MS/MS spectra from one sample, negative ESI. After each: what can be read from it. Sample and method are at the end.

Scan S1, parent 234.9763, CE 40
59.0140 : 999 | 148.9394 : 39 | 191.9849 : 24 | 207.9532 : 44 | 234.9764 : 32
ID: Candidate ion formulas, none certain: C6H4ClN2O6-, score 0.10. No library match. Observed at 3.5 min.

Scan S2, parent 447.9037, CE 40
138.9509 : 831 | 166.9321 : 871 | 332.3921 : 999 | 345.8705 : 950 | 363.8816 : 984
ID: Likely inorganic or metal-containing ion. Observed at 4.0 min.

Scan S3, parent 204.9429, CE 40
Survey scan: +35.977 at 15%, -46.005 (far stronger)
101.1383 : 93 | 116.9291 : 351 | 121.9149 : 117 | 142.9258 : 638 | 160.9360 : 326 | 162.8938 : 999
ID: Likely inorganic or metal-containing ion. Observed at 4.0 min.

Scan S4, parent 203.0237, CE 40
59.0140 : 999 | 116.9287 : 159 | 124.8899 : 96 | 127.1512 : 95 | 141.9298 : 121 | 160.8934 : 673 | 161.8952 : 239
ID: Likely inorganic or metal-containing ion. The spectrum may be mixed. Observed at 4.4 min.

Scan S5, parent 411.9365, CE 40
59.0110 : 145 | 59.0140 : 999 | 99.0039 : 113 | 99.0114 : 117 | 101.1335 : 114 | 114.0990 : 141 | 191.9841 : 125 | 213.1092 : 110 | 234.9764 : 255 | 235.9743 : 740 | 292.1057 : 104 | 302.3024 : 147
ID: No formula scored well. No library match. Observed at 5.1 min.

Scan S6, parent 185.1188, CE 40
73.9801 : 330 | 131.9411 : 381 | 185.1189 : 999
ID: Ion formula C10H17O3-; adduct and structure open. A better scan would help confirm this. The spectrum may be mixed. Observed at 5.3 min.

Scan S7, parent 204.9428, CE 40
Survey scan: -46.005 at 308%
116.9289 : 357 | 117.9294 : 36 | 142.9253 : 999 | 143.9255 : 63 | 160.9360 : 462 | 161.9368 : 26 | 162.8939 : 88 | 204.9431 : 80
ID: Likely inorganic or metal-containing ion. Observed at 5.8 min.

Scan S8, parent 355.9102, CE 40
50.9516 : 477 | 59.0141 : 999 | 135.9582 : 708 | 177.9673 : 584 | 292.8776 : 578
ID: Likely inorganic or metal-containing ion. Observed at 5.8 min.

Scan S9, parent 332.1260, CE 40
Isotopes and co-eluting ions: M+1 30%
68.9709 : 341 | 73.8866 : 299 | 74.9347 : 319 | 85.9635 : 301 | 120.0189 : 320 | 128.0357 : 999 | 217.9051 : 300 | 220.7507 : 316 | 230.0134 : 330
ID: Tentatively Golotimod, NC(CCC(=O)NC(Cc1c[nH]c2ccccc12)C(=O)O)C(=O)O or a related isomer (C16H19N3O5, [M-H]-). Much of the strong signal is not assigned to this ion. Observed at 5.9 min.

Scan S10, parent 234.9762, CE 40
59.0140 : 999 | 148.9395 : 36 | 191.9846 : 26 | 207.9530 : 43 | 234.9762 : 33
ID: Candidate ion formulas, none certain: C6H4ClN2O6-, score 0.10. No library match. Observed at 5.9 min.

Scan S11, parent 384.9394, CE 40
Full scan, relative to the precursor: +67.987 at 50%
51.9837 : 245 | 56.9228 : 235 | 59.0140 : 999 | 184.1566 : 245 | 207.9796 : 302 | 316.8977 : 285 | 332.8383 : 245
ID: Likely inorganic or metal-containing ion. Observed at 6.4 min.

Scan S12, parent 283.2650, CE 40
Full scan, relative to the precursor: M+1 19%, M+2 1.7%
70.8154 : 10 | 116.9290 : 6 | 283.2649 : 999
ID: Ion formula probably C18H35O2-. A better scan would help confirm this. Observed at 6.5 min.

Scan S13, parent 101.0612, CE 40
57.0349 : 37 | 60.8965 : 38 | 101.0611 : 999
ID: C5H9O2-; most likely C5H10O2 as [M-H]-. No structure assigned. The spectrum may be mixed. Observed at 6.6 min.

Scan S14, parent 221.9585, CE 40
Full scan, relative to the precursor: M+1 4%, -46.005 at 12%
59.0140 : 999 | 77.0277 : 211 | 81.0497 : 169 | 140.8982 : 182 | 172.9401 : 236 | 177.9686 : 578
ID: Mass differences fit CO2 to 177.9686. No formula scored well. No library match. Observed at 7.7 min.

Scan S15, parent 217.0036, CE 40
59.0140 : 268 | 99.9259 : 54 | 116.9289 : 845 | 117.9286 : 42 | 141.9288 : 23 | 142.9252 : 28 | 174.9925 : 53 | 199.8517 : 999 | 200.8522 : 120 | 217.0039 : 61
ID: Likely inorganic or metal-containing ion. The spectrum may be mixed. Observed at 7.7 min.

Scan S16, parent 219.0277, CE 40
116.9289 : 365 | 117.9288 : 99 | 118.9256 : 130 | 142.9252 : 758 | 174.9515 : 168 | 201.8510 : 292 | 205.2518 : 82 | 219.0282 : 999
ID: Likely inorganic or metal-containing ion. Observed at 7.9 min.

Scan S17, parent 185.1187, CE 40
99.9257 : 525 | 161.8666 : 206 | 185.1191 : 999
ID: Ion formula probably C10H17O3-. A better scan would help confirm this. The spectrum may be mixed. Observed at 8.0 min.

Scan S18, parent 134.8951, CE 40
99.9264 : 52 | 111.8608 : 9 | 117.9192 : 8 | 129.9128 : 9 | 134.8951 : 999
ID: Likely inorganic or metal-containing ion. A better scan would help confirm this. Observed at 8.0 min.

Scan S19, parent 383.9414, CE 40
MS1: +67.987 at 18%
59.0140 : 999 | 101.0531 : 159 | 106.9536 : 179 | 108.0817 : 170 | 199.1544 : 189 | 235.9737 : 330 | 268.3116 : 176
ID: No formula scored well. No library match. Observed at 8.3 min.

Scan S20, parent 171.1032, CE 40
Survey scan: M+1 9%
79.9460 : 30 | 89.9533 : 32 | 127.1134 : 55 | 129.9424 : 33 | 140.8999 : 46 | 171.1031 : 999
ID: Ion formula C9H15O3-; adduct and structure open. Observed at 8.5 min.

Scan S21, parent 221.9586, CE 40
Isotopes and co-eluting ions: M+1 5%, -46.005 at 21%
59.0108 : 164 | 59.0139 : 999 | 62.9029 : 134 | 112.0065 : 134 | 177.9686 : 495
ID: Mass differences fit CO2 to 177.9686. No formula scored well. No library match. Observed at 8.5 min.

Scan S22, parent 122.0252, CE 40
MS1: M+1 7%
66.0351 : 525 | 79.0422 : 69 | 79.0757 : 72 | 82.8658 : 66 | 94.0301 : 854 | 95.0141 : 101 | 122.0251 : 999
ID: C6H4NO2-; most likely C6H5NO2 as [M-H]-. No structure assigned. A better scan would help confirm this. Observed at 8.5 min.
Annotated peaks: m/z 122.0251 precursor | m/z 95.0141 C5H3O2- loss of HCN | m/z 94.0301 C5H4NO- loss of CO | m/z 66.0351 C4H4N- loss of C2O2

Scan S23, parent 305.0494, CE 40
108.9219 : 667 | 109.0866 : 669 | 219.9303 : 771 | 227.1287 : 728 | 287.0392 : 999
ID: Ion formula probably C15H13O5S-. Much of the strong signal is not assigned to this ion. Observed at 8.9 min.

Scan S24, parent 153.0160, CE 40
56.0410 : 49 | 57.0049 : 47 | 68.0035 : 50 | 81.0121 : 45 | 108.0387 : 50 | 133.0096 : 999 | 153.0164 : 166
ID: Mass differences fit HF to 133.0096. Candidate ion formulas, none certain: C8H3F2O-, score 0.99. Top candidate: [M-H]- of C8H4F2O. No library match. Observed at 9.0 min.

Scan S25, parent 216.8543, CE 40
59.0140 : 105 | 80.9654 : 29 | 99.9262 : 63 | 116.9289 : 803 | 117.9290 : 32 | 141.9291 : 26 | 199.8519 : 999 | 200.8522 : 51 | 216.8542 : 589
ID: Likely inorganic or metal-containing ion. Observed at 9.1 min.

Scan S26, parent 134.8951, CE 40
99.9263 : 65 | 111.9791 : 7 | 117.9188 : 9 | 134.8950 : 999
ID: Likely inorganic or metal-containing ion. A better scan would help confirm this. Observed at 9.2 min.

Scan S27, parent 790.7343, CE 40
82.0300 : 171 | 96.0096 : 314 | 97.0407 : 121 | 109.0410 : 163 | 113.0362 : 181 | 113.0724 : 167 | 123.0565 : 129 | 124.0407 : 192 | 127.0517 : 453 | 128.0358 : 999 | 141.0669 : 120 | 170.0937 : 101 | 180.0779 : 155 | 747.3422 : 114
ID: No formula scored well. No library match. The spectrum may be mixed. Observed at 9.7 min.

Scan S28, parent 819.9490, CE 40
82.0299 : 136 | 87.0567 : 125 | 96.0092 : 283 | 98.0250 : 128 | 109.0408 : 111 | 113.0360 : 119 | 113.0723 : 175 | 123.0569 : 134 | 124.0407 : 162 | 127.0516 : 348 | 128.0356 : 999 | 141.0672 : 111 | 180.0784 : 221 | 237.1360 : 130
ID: No formula scored well. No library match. The spectrum may be mixed. Observed at 9.7 min.

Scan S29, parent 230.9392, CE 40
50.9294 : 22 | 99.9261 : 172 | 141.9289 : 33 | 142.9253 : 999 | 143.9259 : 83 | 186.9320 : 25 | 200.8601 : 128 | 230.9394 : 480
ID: Likely inorganic or metal-containing ion. The spectrum may be mixed. Observed at 9.7 min.

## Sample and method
Organism: Mus musculus
MS platform: Thermo Q Exactive HF hybrid Orbitrap
This injection: material: anterior cingulate cortex; genotype: wild type; strain: C57 (wild-type control for Shank3b); chromatography: Reversed phase; Thermo Hypersil GOLD aQ (100 x 2.1mm,1.9um)
Title: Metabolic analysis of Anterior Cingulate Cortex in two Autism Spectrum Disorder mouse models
